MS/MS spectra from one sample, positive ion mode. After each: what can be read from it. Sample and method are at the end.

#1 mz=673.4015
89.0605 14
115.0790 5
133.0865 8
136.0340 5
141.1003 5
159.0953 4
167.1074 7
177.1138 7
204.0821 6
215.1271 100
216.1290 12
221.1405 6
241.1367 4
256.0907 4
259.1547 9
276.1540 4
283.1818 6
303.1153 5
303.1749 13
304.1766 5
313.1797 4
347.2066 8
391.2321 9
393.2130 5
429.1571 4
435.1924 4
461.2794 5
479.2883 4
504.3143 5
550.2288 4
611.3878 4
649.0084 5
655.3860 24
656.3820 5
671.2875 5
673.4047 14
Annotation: Precursor loses H2O to 655.3860. Best ion formula, uncertain: C31H61O15+. This scan alone may not settle the call. RT = 4.0 min

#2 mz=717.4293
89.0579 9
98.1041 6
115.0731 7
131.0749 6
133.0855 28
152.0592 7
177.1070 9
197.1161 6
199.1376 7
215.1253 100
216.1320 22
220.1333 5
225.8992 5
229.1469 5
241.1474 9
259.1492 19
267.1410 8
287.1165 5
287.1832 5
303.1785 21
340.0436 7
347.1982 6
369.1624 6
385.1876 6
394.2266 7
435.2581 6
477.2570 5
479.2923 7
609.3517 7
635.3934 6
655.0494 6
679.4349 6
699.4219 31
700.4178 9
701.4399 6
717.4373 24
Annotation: Best ion formula, uncertain: C33H65O16+. This scan alone may not settle the call. RT = 4.0 min

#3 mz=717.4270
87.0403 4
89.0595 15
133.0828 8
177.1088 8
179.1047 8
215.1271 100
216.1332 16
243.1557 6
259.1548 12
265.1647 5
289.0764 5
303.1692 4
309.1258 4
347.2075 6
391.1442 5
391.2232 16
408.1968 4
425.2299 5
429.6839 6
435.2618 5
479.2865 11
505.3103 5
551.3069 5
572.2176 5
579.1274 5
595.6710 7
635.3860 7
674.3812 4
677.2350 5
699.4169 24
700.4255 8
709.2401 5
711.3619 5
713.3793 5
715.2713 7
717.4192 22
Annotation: C33H65O16+; most likely C33H64O16 as [M+H]+. No structure assigned. This scan alone may not settle the call. RT = 4.1 min.
Ranked candidates for C33H64O16 [M+H]+: O=C(O)CCCCCCCC(=O)OCCOCCOCCOCCOCCOCCOCCOCCOCCOCCOCCOCCO (in silico) (0.19); not listed (0.81)

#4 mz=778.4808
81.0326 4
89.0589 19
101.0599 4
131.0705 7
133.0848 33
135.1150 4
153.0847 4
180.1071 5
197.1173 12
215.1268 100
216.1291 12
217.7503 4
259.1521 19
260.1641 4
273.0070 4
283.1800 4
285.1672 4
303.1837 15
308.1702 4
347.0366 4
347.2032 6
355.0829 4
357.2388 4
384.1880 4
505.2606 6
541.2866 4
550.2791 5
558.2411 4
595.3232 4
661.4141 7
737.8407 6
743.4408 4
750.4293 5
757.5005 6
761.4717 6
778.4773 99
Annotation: C35H72NO17+; most likely C35H68O17 as [M+NH4]+. No structure assigned. This scan alone may not settle the call. RT = 4.1 min.
Ranked candidates for C35H68O17 [M+NH4]+: O=C(O)CCCCCCCC(=O)OCCOCCOCCOCCOCCOCCOCCOCCOCCOCCOCCOCCOCCO (in silico) (0.19); not listed (0.81)

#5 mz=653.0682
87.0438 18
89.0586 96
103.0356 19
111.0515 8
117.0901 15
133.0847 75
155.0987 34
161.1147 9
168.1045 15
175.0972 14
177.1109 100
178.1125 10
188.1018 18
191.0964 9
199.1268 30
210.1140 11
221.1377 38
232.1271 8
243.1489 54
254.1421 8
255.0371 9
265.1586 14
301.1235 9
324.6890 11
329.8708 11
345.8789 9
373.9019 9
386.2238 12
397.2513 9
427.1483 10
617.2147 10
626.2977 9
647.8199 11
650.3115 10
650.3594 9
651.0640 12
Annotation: Small ions: 89.0586 C4H9O2+, 87.0438 C4H7O2+. Possible markers: 89.0586 (polyethylene glycol unit). No formula scored well. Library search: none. RT = 4.1 min

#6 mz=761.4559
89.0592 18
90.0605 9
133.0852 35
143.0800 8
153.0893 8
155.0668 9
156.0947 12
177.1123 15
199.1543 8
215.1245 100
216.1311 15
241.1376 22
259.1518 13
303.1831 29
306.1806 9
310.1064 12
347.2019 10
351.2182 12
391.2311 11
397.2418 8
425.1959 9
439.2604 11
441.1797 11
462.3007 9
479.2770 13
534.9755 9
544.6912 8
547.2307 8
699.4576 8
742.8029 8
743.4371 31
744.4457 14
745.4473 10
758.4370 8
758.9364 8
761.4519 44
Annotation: Precursor loses H2O to 743.4371. Best ion formula, uncertain: C35H69O17+. This scan alone may not settle the call. RT = 4.1 min

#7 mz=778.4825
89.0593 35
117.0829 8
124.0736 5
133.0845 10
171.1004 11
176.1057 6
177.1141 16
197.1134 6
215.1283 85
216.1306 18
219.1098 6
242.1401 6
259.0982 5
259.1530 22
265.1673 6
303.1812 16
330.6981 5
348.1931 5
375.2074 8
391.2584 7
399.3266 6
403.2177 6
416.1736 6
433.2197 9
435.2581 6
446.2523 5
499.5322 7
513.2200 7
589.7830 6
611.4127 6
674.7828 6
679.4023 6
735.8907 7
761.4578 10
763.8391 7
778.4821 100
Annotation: Small ions: 89.0593 C4H9O2+. Possible markers: 89.0593 (polyethylene glycol unit). No formula scored well. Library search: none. RT = 4.1 min

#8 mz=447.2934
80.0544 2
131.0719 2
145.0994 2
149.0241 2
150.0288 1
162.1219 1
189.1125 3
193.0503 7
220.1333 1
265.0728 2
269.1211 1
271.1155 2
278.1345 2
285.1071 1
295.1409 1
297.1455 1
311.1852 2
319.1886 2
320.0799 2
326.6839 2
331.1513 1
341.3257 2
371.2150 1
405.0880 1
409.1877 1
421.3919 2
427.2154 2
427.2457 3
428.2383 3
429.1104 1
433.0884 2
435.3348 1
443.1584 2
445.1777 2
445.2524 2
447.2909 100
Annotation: Best ion formula, uncertain: C21H44NaO8+. Another ion of the same compound would help confirm this. RT = 4.1 min

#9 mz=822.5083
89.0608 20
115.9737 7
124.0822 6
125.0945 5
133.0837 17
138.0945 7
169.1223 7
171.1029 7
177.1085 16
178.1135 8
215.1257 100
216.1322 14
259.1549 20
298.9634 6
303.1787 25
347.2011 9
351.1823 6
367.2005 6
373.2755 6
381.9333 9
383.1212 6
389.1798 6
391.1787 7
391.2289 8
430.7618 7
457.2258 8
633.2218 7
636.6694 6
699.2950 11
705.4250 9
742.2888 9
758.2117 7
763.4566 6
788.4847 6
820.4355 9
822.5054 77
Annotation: The ion is C37H76NO18+. This scan alone may not settle the call. RT = 4.1 min

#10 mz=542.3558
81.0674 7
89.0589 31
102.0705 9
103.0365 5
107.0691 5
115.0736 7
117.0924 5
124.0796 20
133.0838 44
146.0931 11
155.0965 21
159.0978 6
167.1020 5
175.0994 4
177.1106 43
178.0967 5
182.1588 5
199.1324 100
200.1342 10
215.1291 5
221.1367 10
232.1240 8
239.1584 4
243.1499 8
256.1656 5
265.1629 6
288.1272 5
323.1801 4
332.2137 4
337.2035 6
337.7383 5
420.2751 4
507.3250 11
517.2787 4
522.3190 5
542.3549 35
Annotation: Best ion formula, uncertain: C25H52NO11+. This scan alone may not settle the call. RT = 4.1 min

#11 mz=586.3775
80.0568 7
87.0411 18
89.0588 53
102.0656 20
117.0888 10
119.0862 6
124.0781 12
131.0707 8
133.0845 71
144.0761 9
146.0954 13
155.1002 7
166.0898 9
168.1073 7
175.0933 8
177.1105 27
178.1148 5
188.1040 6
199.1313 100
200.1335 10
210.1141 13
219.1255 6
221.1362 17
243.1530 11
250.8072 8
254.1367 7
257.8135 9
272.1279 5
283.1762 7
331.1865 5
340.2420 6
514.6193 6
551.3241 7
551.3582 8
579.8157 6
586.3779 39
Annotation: C27H56NO12+; most likely C27H52O12 as [M+NH4]+. No structure assigned. This scan alone may not settle the call. RT = 4.2 min

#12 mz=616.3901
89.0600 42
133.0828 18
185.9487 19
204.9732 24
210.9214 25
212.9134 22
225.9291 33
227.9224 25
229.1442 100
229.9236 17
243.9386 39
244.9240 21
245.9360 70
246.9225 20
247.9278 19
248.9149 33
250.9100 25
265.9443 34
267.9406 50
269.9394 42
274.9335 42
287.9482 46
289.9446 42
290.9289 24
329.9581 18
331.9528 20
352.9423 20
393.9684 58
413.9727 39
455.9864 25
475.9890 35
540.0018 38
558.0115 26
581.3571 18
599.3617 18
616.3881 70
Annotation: Precursor loses NH3 to 599.3617. Best ion formula, uncertain: C28H58NO13+. This scan alone may not settle the call. Some main peaks are unassigned, so the spectrum may be mixed. RT = 4.2 min

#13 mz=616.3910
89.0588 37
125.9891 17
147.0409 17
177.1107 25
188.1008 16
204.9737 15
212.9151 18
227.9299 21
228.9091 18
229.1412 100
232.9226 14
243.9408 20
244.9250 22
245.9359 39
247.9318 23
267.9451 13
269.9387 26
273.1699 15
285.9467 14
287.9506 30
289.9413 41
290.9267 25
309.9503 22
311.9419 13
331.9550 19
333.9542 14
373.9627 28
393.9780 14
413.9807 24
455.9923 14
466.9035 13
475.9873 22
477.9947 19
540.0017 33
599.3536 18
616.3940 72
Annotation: Small ions: 89.0588 C4H9O2+. Possible markers: 89.0588 (polyethylene glycol unit). No formula scored well. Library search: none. RT = 4.2 min

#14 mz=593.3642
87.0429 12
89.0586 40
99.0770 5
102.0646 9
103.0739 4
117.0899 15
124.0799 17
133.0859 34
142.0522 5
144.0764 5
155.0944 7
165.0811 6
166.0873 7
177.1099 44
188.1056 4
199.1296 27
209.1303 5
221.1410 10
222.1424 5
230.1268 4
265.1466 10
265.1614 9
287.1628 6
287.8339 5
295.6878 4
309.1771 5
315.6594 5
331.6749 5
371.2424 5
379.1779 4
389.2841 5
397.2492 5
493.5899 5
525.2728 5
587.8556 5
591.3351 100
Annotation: Small ions: 133.0859 C6H13O3+, 89.0586 C4H9O2+, 87.0429 C4H7O2+. Possible markers: 133.0859 (polyethylene glycol unit), 89.0586 (polyethylene glycol unit). No formula scored well. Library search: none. RT = 4.2 min

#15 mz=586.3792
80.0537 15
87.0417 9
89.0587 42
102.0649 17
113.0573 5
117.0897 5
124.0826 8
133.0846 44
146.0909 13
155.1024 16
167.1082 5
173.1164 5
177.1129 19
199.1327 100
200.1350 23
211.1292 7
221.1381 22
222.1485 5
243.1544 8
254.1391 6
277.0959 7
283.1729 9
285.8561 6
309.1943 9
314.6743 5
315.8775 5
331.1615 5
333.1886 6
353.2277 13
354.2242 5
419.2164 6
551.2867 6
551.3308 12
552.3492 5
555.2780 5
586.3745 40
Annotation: C27H56NO12+; most likely C27H52O12 as [M+NH4]+. No structure assigned. This scan alone may not settle the call. RT = 4.2 min

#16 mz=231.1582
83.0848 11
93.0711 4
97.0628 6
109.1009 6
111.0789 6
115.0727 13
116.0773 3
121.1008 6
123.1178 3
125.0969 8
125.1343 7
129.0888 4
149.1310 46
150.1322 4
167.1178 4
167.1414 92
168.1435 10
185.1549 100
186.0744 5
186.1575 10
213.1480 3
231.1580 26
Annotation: Precursor loses CH2O2 + H2O to 167.1414. C12H23O4+; most likely C12H22O4 as [M+H]+. No structure assigned. This scan alone may not settle the call. RT = 4.2 min

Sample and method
Species: Homo sapiens
Acquired on: maXis
Study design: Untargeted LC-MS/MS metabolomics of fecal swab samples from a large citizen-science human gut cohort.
This injection: material: feces; clinical group: healthy; extract: 90% ethanol, resuspended in 50% methanol
Data set: AmericanGut3K dataset
